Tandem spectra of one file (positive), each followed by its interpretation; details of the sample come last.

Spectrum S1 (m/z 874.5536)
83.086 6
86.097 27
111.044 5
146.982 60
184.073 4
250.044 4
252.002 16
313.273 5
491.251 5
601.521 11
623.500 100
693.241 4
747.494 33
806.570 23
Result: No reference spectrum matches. No confident formula. Small ions: 86.097 C5H12N+, 83.086 C6H11+. Retention 18.9 min.

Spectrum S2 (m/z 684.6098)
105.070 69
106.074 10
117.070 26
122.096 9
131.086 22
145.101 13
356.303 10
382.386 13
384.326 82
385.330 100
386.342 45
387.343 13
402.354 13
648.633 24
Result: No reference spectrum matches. No confident formula. Small ions: 131.086 C10H11+, 122.096 C8H12N+, 117.070 C9H9+, 105.070 C8H9+. Retention 18.5 min.

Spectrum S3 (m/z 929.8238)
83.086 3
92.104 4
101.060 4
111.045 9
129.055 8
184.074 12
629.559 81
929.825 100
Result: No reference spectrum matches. No confident formula. Small ions: 129.055 C6H9O3+, 111.045 C6H7O2+, 101.060 C5H9O2+. Retention 18.3 min.

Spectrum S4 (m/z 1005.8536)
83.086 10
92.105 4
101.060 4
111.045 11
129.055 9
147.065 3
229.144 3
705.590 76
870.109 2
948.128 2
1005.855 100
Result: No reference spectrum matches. No confident formula. Small ions: 129.055 C6H9O3+, 111.045 C6H7O2+, 101.060 C5H9O2+, 83.086 C6H11+. Retention 18.3 min.

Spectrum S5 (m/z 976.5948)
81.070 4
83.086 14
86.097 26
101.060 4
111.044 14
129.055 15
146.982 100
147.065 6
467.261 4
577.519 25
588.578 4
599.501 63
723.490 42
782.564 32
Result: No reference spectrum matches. No confident formula. Small ions: 129.055 C6H9O3+, 111.044 C6H7O2+, 86.097 C5H12N+, 83.086 C6H11+. Retention 19.2 min.

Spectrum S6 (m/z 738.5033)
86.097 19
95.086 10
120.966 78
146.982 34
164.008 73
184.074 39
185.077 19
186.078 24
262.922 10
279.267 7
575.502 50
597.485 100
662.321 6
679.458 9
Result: Tentative composition C39H74NNaO8P+. Retention 18.1 min.
Peak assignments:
  575.502 C35H68NaO4+ (C4H6NO4P lost)
  279.267 C17H36NaO+
  186.078 C8H12NO4+
  164.008 C2H8NNaO4P+
  146.982 C2H5NaO4P+
  95.086 C7H11+
  86.097 C5H12N+

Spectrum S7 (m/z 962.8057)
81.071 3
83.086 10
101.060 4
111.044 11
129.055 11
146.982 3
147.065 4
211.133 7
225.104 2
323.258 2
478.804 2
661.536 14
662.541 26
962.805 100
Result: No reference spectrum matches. No confident formula. Small ions: 129.055 C6H9O3+, 111.044 C6H7O2+, 101.060 C5H9O2+, 83.086 C6H11+, 81.071 C6H9+. Retention 18.8 min.

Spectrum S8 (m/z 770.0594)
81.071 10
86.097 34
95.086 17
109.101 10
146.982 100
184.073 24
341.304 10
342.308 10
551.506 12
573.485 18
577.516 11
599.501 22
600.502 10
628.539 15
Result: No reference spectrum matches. No confident formula. Small ions: 109.101 C8H13+, 95.086 C7H11+, 86.097 C5H12N+, 81.071 C6H9+. Retention 19.2 min.

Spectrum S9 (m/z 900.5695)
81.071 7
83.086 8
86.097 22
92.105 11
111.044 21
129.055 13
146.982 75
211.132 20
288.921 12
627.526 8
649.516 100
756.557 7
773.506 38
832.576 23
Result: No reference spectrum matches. No confident formula. Small ions: 129.055 C6H9O3+, 111.044 C6H7O2+, 86.097 C5H12N+, 83.086 C6H11+, 81.071 C6H9+. Retention 18.1 min.

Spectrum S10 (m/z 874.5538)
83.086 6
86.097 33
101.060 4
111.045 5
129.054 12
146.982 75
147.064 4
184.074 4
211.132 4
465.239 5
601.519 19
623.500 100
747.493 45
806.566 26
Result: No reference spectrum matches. No confident formula. Small ions: 86.097 C5H12N+, 83.086 C6H11+. Retention 18.3 min.

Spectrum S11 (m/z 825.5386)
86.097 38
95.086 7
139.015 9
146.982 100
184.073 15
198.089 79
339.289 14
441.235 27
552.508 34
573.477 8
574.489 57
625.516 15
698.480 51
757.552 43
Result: Tentative composition C44H78N2O10P+. Retention 18.0 min.
Peak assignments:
  698.480 C38H69NO8P+ (C6H9NO2 lost)
  625.516 C36H69N2O6+
  573.477 C32H66N2O4P+
  198.089 C6H17NO4P+
  184.073 C9H12O4+•
  139.015 C3H8O4P+
  95.086 C7H11+
  86.097 C5H12N+

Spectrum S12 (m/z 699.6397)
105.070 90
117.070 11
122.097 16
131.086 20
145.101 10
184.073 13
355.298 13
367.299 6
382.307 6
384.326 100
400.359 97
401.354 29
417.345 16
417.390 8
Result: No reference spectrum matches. No confident formula. Small ions: 145.101 C11H13+, 131.086 C10H11+, 122.097 C8H12N+, 117.070 C9H9+, 105.070 C8H9+. Retention 18.0 min.

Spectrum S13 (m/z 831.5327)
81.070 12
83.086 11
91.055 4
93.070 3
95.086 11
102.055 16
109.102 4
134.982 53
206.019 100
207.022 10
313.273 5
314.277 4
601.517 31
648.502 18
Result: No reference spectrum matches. No confident formula. Small ions: 102.055 C4H8NO2+, 95.086 C7H11+, 83.086 C6H11+, 81.070 C6H9+. Retention 18.9 min.

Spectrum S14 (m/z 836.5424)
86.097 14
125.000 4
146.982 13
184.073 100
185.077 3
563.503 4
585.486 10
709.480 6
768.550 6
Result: Tentative composition C46H79NO10P+. The call may need more than this one scan. Retention 18.2 min.
Peak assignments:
  184.073 C5H15NO4P+

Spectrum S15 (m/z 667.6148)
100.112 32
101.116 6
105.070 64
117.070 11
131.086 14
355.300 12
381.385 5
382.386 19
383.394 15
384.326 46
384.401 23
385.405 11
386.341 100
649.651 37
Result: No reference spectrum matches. No confident formula. Small ions: 131.086 C10H11+, 117.070 C9H9+, 105.070 C8H9+, 100.112 C6H14N+. Retention 19.2 min.

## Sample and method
Sample origin: Homo sapiens
Acquired on: Exactive (Thermo Scientific)
Study design: Human hepatoma HepG2 cells were treated with palmitate to model lipotoxicity and selective insulin resistance. Lipid profiles of untreated and palmitate-treated cells were compared by LC-MS lipidomics.
Strain: HepG2
Material: hepatoma cells
Extract: chloroform/methanol
Treatment: palmitate
Project: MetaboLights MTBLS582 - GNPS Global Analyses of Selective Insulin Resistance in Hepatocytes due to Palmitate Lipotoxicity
